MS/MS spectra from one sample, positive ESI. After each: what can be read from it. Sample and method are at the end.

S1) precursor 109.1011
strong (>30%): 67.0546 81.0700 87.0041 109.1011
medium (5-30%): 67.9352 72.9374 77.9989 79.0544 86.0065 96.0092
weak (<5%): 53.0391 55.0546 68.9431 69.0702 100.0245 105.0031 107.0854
Ion formula C8H13+; adduct and structure open. Eluted at 268 s.

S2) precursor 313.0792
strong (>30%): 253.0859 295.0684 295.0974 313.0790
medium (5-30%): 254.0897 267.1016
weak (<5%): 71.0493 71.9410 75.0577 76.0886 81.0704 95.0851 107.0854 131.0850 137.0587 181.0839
Best ion formula, uncertain: C14H12F3N2O3+. Eluted at 267 s.

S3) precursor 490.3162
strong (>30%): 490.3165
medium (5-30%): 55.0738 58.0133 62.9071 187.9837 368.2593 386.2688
Best ion formula, uncertain: C28H44NO6+. A better scan would help confirm this. Confidence 0.86. Eluted at 268 s.
Fragment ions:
368.2593 = C24H34NO2+
386.2688 = C24H36NO3+
490.3165 = C28H44NO6+ precursor

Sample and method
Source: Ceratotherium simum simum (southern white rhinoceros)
Acquired on: Q Exactive
Health: healthy
Extract: methanol-water (1:1)
Sex: female
Material: feces
Setting: zoo
Latitude and longitude as deposited: 32.88 N, 117.23 W
Method: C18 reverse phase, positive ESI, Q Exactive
Title: SD Zoo - Rhino fecal samples 2019
Keywords: Rhino, fecal
